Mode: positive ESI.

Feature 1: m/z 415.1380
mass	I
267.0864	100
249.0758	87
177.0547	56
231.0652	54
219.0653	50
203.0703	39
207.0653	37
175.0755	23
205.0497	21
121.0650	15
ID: Ranked ion formulas (unconfirmed): C22H23O8+ 0.68; C14H27N2O10S+ 0.10. If right, neutral C22H22O8, [M+H]+. Assuming C22H23O8+: assigned ions: 267.0864 C13H15O6+, 249.0758 C13H13O5+, 231.0652 C13H11O4+, 219.0653 C12H11O4+, 207.0653 C11H11O4+, 205.0497 C11H9O4+, 203.0703 C12H11O3+, 177.0547 C10H9O3+, 175.0755 C11H11O2+, 121.0650 C8H9O+. RT 10.6 min.

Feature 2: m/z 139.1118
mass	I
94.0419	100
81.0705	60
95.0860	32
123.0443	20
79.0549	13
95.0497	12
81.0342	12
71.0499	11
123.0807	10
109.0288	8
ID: Composition C9H15O+; not identified further. Estimated probability 0.99. RT 10.8 min.
Peak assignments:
  71.0499: C4H7O+ loss of C5H8
  79.0549: C6H7+ loss of C3H8O
  81.0342: C5H5O+ loss of C4H10
  81.0705: C6H9+ loss of C3H6O
  95.0497: C6H7O+ loss of C3H8
  95.0860: C7H11+ loss of C2H4O
  123.0807: C8H11O+ loss of CH4

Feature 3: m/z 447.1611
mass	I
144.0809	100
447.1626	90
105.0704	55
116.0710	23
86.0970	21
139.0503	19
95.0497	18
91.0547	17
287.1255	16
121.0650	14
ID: Ranked ion formulas (unconfirmed): C18H27N2O11+ 0.84. Assuming C18H27N2O11+: assigned ions: 287.1255 C12H19N2O6+, 144.0809 C10H10N+, 139.0503 C6H7N2O2+, 121.0650 C8H9O+, 116.0710 C5H10NO2+, 105.0704 C8H9+, 95.0497 C6H7O+, 91.0547 C7H7+, 86.0970 C5H12N+. RT 10.9 min.

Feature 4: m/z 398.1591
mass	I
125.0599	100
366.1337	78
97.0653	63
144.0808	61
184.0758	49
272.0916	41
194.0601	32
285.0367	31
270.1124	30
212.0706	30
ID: Precursor loses CH4O to 366.1337. Ranked ion formulas (unconfirmed): C22H24NO6+ 0.59. If right, neutral C22H23NO6, [M+H]+. Assuming C22H24NO6+: assigned ions: 366.1337 C21H20NO5+, 272.0916 C15H14NO4+, 270.1124 C16H16NO3+, 212.0706 C13H10NO2+, 194.0601 C13H8NO+, 184.0758 C12H10NO+, 144.0808 C10H10N+, 125.0599 C7H9O2+, 97.0653 C6H9O+. RT 10.8 min.

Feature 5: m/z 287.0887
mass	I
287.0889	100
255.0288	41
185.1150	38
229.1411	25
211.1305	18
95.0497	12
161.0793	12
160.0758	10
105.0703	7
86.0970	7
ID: By mass alone: 105.0703 C8H9+, 95.0497 C6H7O+, 86.0970 C5H12N+. RT 10.8 min.

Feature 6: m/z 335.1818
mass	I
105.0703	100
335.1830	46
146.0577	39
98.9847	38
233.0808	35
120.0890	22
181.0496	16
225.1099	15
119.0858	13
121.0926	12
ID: By mass alone: 119.0858 C9H11+, 105.0703 C8H9+. RT 10.7 min.

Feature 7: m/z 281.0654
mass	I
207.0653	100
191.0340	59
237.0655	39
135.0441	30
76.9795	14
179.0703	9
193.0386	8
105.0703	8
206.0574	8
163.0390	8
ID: Ion C13H13O7+, likely [M+H]+ of C13H12O7; structure open. Estimated probability 0.84. RT 10.8 min.
Peak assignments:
  105.0703: C8H9+
  135.0441: C8H7O2+
  163.0390: C9H7O3+
  179.0703: C10H11O3+
  191.0340: C10H7O4+ loss of C3H6O3
  207.0653: C11H11O4+ loss of C2H2O3
Possible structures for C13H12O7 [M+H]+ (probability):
  Diaportinic acid, COc1cc(O)c2c(=O)oc(CC(O)C(=O)O)cc2c1 (20%)
  not listed (80%)

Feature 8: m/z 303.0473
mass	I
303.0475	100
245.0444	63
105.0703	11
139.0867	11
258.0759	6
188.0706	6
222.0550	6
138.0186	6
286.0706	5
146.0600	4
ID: Best ion formula, uncertain: C13H12NaO7+. Estimated probability 0.58. RT 10.7 min.
Peak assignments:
  105.0703: C8H9+
  245.0444: C13H9O5+ loss of H3NaO2
  303.0475: C13H12NaO7+ precursor

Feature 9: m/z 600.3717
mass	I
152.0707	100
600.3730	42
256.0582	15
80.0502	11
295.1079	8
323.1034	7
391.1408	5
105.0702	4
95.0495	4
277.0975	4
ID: By mass alone: 152.0707 C8H10NO2+, 80.0502 C5H6N+. RT 10.7 min.

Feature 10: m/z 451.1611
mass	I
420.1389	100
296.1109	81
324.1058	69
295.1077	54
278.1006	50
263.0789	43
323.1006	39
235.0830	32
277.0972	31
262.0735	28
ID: Unknown. RT 10.9 min.

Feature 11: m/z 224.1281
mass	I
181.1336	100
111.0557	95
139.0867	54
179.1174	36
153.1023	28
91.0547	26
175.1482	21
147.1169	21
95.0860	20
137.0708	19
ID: Best ion formula, uncertain: C12H18NO3+. Much of the strong signal is not assigned to this ion. RT 10.8 min.

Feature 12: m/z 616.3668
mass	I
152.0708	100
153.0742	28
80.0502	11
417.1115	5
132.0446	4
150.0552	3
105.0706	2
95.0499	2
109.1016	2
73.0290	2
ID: By mass alone: 152.0708 C8H10NO2+, 80.0502 C5H6N+. RT 10.7 min.

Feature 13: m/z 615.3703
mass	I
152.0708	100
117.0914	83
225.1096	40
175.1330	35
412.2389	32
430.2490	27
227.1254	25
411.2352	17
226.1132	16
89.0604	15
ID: By mass alone: 152.0708 C8H10NO2+, 117.0914 C6H13O2+, 89.0604 C4H9O2+. RT 10.7 min.

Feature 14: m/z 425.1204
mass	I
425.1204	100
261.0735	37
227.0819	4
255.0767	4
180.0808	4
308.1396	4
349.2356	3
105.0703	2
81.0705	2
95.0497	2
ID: Best ion formula, uncertain: C21H22NaO8+. Estimated probability 0.52. RT 10.9 min.
Peak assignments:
  81.0705: C6H9+
  95.0497: C6H7O+
  105.0703: C8H9+
  261.0735: C12H14NaO5+
  425.1204: C21H22NaO8+ precursor

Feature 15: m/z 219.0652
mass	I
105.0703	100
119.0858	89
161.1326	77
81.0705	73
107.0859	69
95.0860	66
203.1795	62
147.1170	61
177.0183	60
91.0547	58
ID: Best ion formula, uncertain: C12H11O4+. Estimated probability 0.77. RT 10.8 min.
Peak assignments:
  91.0547: C7H7+
  105.0703: C8H9+
  119.0858: C9H11+ loss of C3O4
  177.0183: C9H5O4+ loss of C3H6

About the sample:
Study organism: Streptomyces
Mass spectrometer: Q Exactive
This injection: genotype: wild type; extract: methanol
Study: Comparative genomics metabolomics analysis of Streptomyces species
